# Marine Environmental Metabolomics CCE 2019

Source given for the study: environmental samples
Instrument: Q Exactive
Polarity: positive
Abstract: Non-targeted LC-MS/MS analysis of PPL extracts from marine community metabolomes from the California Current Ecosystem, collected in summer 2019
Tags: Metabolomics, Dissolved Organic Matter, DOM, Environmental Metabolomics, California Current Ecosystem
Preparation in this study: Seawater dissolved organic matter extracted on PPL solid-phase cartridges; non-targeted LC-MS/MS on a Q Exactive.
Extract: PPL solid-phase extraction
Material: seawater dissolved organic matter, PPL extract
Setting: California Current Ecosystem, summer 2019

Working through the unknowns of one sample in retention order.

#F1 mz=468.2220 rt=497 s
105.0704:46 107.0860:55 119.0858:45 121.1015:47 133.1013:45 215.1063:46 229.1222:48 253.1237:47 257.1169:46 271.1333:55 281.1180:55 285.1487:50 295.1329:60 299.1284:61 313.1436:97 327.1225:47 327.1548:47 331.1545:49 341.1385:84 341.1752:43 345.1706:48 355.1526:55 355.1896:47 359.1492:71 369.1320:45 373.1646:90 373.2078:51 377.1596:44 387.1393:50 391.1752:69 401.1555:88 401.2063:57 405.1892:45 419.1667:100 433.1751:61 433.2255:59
Ion formula C23H34NO9+; adduct and structure open. Confidence 1.00.
Peak formulas, by exact mass: 105.0704: C8H9+; 107.0860: C8H11+; 119.0858: C9H11+; 121.1015: C9H13+; 133.1013: C10H13+; 215.1063: C14H15O2+; 229.1222: C15H17O2+; 253.1237: C17H17O2+; 257.1169: C16H17O3+; 271.1333: C17H19O3+; 285.1487: C18H21O3+; 331.1545: C19H23O5+; 341.1385: C20H21O5+; 341.1752: C21H25O4+; 345.1706: C20H25O5+; 359.1492: C20H23O6+; 373.1646: C21H25O6+; 377.1596: C20H25O7+; 391.1752: C21H27O7+; 401.2063: C19H31NO8+•

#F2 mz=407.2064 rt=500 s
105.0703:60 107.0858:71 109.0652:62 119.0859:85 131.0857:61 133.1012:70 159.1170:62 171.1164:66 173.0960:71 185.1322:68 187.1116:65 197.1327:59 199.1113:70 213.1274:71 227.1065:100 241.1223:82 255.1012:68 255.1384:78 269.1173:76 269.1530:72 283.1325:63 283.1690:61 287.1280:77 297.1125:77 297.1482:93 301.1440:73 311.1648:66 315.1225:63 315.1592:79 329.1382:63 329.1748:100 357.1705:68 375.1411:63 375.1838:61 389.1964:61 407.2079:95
C22H31O7+; most likely C22H30O7 as [M+H]+. No structure assigned. Confidence 0.83.
Peak formulas, by exact mass: 105.0703: C8H9+; 107.0858: C8H11+; 109.0652: C7H9O+; 119.0859: C9H11+; 131.0857: C10H11+; 133.1012: C10H13+; 159.1170: C12H15+; 171.1164: C13H15+; 185.1322: C14H17+; 187.1116: C13H15O+; 197.1327: C15H17+; 199.1113: C14H15O+; 213.1274: C15H17O+; 227.1065: C15H15O2+; 241.1223: C16H17O2+; 255.1384: C17H19O2+; 283.1690: C19H23O2+; 287.1280: C17H19O4+; 297.1482: C19H21O3+; 301.1440: C18H21O4+; 311.1648: C20H23O3+; 315.1592: C19H23O4+; 329.1382: C19H21O5+; 329.1748: C20H25O4+; 357.1705: C21H25O5+; 389.1964: C22H29O6+; 407.2079: C22H31O7+ precursor

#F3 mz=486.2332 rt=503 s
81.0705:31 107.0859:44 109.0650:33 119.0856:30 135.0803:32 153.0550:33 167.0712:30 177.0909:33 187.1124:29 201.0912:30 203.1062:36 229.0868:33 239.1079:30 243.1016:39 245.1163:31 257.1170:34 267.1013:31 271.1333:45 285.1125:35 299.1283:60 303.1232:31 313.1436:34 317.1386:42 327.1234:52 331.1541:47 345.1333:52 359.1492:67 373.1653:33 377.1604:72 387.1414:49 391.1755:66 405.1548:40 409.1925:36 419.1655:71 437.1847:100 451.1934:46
C23H36NO10+; most likely C23H32O10 as [M+NH4]+. No structure assigned. Confidence 0.94.
Peak formulas, by exact mass: 81.0705: C6H9+; 107.0859: C8H11+; 109.0650: C7H9O+; 119.0856: C9H11+; 135.0803: C9H11O+; 153.0550: C8H9O3+; 167.0712: C9H11O3+; 177.0909: C11H13O2+; 187.1124: C13H15O+; 201.0912: C13H13O2+; 203.1062: C13H15O2+; 229.0868: C14H13O3+; 239.1079: C16H15O2+; 243.1016: C15H15O3+; 257.1170: C16H17O3+; 267.1013: C17H15O3+; 359.1492: C20H23O6+; 373.1653: C21H25O6+; 377.1604: C20H25O7+; 391.1755: C21H27O7+; 405.1548: C21H25O8+

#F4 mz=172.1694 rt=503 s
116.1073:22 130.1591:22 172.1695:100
C10H22NO+; most likely C10H21NO as [M+H]+. No structure assigned. Confidence 0.99.
Peak formulas, by exact mass: 116.1073: C6H14NO+; 130.1591: C8H20N+; 172.1695: C10H22NO+ precursor
Possible structures for C10H21NO [M+H]+ (probability): N,N-Dibutylacetamide, CCCCN(CCCC)C(C)=O: 0.39; other: 0.61

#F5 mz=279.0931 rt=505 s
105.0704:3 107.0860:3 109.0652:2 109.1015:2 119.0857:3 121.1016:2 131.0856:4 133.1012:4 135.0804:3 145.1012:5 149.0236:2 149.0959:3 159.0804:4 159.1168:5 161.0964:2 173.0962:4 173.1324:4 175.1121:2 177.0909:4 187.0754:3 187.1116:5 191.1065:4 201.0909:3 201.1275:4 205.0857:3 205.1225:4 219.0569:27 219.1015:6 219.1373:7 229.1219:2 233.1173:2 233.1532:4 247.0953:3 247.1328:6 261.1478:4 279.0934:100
Best ion formula, uncertain: C18H16OP+. This scan alone may not settle the call.

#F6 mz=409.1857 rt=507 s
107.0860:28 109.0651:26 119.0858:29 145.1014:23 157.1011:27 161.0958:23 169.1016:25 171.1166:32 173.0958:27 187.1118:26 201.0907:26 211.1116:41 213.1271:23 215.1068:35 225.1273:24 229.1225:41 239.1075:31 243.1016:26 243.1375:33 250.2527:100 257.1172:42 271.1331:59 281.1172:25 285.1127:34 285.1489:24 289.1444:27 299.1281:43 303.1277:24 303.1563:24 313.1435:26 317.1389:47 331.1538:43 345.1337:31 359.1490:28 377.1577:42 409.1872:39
C21H29O8+; most likely C21H28O8 as [M+H]+. No structure assigned. Confidence 0.95.
Peak formulas, by exact mass: 107.0860: C8H11+; 109.0651: C7H9O+; 119.0858: C9H11+; 161.0958: C11H13O+; 169.1016: C13H13+; 171.1166: C13H15+; 187.1118: C13H15O+; 201.0907: C13H13O2+; 211.1116: C15H15O+; 213.1271: C15H17O+; 215.1068: C14H15O2+; 225.1273: C16H17O+; 229.1225: C15H17O2+; 243.1016: C15H15O3+; 243.1375: C16H19O2+; 257.1172: C16H17O3+; 271.1331: C17H19O3+; 281.1172: C18H17O3+; 285.1489: C18H21O3+; 289.1444: C17H21O4+; 299.1281: C18H19O4+; 313.1435: C19H21O4+; 317.1389: C18H21O5+; 331.1538: C19H23O5+; 345.1337: C19H21O6+; 359.1490: C20H23O6+; 409.1872: C21H29O8+ precursor

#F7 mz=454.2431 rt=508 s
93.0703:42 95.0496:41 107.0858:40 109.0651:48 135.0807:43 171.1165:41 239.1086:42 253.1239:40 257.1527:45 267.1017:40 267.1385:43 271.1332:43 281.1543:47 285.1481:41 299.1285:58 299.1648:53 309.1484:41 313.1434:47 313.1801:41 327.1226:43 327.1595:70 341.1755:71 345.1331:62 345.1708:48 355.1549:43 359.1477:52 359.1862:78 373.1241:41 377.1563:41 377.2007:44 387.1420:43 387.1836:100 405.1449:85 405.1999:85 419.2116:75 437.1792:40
C23H36NO8+; most likely C23H32O8 as [M+NH4]+. No structure assigned.

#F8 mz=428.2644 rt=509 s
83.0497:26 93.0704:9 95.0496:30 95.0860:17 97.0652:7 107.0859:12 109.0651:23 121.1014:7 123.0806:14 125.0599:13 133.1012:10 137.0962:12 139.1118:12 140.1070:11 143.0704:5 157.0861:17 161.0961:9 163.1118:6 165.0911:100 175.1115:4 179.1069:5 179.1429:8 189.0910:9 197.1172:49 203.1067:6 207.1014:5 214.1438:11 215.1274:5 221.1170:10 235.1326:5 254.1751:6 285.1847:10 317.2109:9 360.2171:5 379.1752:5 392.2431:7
C22H38NO7+; most likely C22H37NO7 as [M+H]+. No structure assigned. Confidence 0.89.
Peak formulas, by exact mass: 83.0497: C5H7O+; 93.0704: C7H9+; 95.0496: C6H7O+; 95.0860: C7H11+; 97.0652: C6H9O+; 107.0859: C8H11+; 109.0651: C7H9O+; 121.1014: C9H13+; 123.0806: C8H11O+; 125.0599: C7H9O2+; 133.1012: C10H13+; 137.0962: C9H13O+; 139.1118: C9H15O+; 140.1070: C8H14NO+; 143.0704: C7H11O3+; 161.0961: C11H13O+; 163.1118: C11H15O+; 165.0911: C10H13O2+; 175.1115: C12H15O+; 179.1069: C11H15O2+; 179.1429: C12H19O+; 189.0910: C12H13O2+; 197.1172: C11H17O3+; 203.1067: C13H15O2+; 207.1014: C12H15O3+; 214.1438: C11H20NO3+; 215.1274: C11H19O4+; 221.1170: C13H17O3+; 235.1326: C14H19O3+; 254.1751: C14H24NO3+; 285.1847: C19H25O2+; 317.2109: C20H29O3+; 360.2171: C21H30NO4+; 392.2431: C22H34NO5+

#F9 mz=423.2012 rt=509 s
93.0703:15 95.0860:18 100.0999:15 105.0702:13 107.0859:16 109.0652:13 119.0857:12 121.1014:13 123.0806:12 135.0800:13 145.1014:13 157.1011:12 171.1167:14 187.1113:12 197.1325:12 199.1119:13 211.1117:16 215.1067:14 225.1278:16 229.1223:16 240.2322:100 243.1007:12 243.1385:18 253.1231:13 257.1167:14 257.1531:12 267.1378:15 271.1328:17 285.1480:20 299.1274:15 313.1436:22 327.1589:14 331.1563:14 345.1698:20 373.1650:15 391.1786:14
C22H31O8+; most likely C22H30O8 as [M+H]+. No structure assigned. Confidence 0.87.
Peak formulas, by exact mass: 93.0703: C7H9+; 95.0860: C7H11+; 105.0702: C8H9+; 107.0859: C8H11+; 109.0652: C7H9O+; 119.0857: C9H11+; 121.1014: C9H13+; 123.0806: C8H11O+; 135.0800: C9H11O+; 171.1167: C13H15+; 187.1113: C13H15O+; 197.1325: C15H17+; 199.1119: C14H15O+; 211.1117: C15H15O+; 215.1067: C14H15O2+; 225.1278: C16H17O+; 229.1223: C15H17O2+; 243.1385: C16H19O2+; 271.1328: C17H19O3+; 285.1480: C18H21O3+; 313.1436: C19H21O4+; 327.1589: C20H23O4+; 345.1698: C20H25O5+; 373.1650: C21H25O6+

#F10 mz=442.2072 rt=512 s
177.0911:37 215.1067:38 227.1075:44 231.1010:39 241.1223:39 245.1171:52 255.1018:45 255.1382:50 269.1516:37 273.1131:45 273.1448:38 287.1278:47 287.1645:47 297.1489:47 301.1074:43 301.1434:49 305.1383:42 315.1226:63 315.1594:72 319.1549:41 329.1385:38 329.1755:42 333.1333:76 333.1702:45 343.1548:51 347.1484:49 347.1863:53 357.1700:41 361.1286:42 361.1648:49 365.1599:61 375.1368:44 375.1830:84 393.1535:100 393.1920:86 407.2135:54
C21H32NO9+; most likely C21H28O9 as [M+NH4]+. No structure assigned. Confidence 0.95.
Peak formulas, by exact mass: 177.0911: C11H13O2+; 215.1067: C14H15O2+; 227.1075: C15H15O2+; 241.1223: C16H17O2+; 245.1171: C15H17O3+; 287.1645: C18H23O3+; 297.1489: C19H21O3+; 301.1434: C18H21O4+; 305.1383: C17H21O5+; 315.1226: C18H19O5+; 315.1594: C19H23O4+; 319.1549: C18H23O5+; 329.1385: C19H21O5+; 329.1755: C20H25O4+; 333.1333: C18H21O6+; 333.1702: C19H25O5+; 343.1548: C20H23O5+; 347.1484: C19H23O6+; 347.1863: C20H27O5+; 361.1286: C19H21O7+; 361.1648: C20H25O6+; 365.1599: C19H25O7+

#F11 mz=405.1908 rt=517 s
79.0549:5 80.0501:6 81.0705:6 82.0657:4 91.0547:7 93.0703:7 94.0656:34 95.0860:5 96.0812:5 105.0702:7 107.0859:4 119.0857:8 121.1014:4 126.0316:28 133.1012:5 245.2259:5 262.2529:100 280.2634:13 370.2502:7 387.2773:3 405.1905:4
Ion formula C22H29O7+; adduct and structure open. This scan alone may not settle the call. Some main peaks are unassigned, so the spectrum may be mixed.

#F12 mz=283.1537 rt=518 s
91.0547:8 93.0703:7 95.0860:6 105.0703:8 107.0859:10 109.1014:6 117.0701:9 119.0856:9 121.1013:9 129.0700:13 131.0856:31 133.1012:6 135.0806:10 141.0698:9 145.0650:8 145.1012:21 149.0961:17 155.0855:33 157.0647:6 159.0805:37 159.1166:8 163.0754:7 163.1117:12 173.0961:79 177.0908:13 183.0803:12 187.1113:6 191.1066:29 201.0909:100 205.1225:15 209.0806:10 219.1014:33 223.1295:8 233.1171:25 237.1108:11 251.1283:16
C15H23O5+; most likely C15H22O5 as [M+H]+. No structure assigned. Confidence 0.89.
Peak formulas, by exact mass: 91.0547: C7H7+; 93.0703: C7H9+; 95.0860: C7H11+; 105.0703: C8H9+; 107.0859: C8H11+; 109.1014: C8H13+; 117.0701: C9H9+; 119.0856: C9H11+; 121.1013: C9H13+; 129.0700: C10H9+; 131.0856: C10H11+; 133.1012: C10H13+; 135.0806: C9H11O+; 141.0698: C11H9+; 145.0650: C10H9O+; 149.0961: C10H13O+; 155.0855: C12H11+; 159.1166: C12H15+; 163.0754: C10H11O2+; 163.1117: C11H15O+; 177.0908: C11H13O2+; 183.0803: C13H11O+; 187.1113: C13H15O+; 191.1066: C12H15O2+; 201.0909: C13H13O2+; 205.1225: C13H17O2+; 209.0806: C11H13O4+; 219.1014: C13H15O3+; 233.1171: C14H17O3+; 251.1283: C14H19O4+

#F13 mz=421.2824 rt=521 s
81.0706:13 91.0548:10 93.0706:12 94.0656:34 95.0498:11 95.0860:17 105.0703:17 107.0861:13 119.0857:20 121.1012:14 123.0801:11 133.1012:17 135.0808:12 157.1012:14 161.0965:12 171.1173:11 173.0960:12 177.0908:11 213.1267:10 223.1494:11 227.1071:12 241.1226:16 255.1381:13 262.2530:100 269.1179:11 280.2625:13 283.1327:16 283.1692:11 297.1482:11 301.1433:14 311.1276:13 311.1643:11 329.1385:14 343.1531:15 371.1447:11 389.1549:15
Best ion formula, uncertain: C20H42N2O5P+. Confidence 0.70.
Peak formulas, by exact mass: 81.0706: C6H9+; 91.0548: C7H7+; 93.0706: C7H9+; 94.0656: C6H8N+; 95.0498: C6H7O+; 95.0860: C7H11+; 105.0703: C8H9+; 107.0861: C8H11+; 119.0857: C9H11+; 121.1012: C9H13+; 123.0801: C8H11O+; 133.1012: C10H13+; 135.0808: C9H11O+; 161.0965: C11H13O+; 171.1173: C13H15+; 177.0908: C11H13O2+; 223.1494: C17H19+; 227.1071: C15H15O2+; 262.2530: C18H32N+

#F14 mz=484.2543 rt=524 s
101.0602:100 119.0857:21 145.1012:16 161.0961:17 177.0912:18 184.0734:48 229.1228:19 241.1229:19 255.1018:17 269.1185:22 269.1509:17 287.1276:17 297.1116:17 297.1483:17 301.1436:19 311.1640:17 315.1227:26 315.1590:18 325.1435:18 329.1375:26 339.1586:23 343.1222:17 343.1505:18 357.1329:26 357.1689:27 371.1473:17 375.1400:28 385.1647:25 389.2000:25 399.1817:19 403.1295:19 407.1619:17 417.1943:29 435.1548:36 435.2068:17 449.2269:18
Fragments with one fitting formula: 119.0857 C9H11+, 101.0602 C5H9O2+. Formula: undetermined. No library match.

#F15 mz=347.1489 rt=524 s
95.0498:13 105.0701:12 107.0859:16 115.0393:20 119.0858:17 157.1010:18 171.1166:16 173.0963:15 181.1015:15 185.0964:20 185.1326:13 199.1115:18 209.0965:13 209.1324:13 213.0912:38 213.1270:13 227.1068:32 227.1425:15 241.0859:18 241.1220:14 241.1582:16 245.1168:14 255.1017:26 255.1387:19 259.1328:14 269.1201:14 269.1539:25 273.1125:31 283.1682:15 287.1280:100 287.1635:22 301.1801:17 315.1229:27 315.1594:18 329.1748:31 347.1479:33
Best ion formula, uncertain: C19H23O6+. Confidence 0.75.
Peak formulas, by exact mass: 95.0498: C6H7O+; 105.0701: C8H9+; 107.0859: C8H11+; 115.0393: C5H7O3+; 119.0858: C9H11+; 171.1166: C13H15+; 181.1015: C14H13+; 185.0964: C13H13O+; 185.1326: C14H17+; 199.1115: C14H15O+; 209.0965: C15H13O+; 209.1324: C16H17+; 213.0912: C14H13O2+; 213.1270: C15H17O+; 227.1068: C15H15O2+; 241.0859: C15H13O3+; 241.1220: C16H17O2+; 245.1168: C15H17O3+; 255.1017: C16H15O3+; 255.1387: C17H19O2+; 259.1328: C16H19O3+; 269.1539: C18H21O2+; 273.1125: C16H17O4+; 287.1280: C17H19O4+; 315.1229: C18H19O5+; 347.1479: C19H23O6+ precursor

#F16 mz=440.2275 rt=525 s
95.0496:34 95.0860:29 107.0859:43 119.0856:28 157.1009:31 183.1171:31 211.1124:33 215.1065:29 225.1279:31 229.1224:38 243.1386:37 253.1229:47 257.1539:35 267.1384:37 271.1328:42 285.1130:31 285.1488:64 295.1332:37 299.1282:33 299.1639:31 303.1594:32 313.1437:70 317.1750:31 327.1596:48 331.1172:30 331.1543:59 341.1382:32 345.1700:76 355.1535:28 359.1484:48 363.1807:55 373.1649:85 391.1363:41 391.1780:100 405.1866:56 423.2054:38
C22H34NO8+; most likely C22H30O8 as [M+NH4]+. No structure assigned. Confidence 0.94.
Peak formulas, by exact mass: 95.0496: C6H7O+; 95.0860: C7H11+; 107.0859: C8H11+; 119.0856: C9H11+; 183.1171: C14H15+; 211.1124: C15H15O+; 215.1065: C14H15O2+; 225.1279: C16H17O+; 229.1224: C15H17O2+; 243.1386: C16H19O2+; 257.1539: C17H21O2+; 295.1332: C19H19O3+; 299.1639: C19H23O3+; 303.1594: C18H23O4+; 313.1437: C19H21O4+; 317.1750: C19H25O4+; 327.1596: C20H23O4+; 331.1543: C19H23O5+; 341.1382: C20H21O5+; 345.1700: C20H25O5+; 355.1535: C21H23O5+; 359.1484: C20H23O6+; 363.1807: C20H27O6+; 373.1649: C21H25O6+
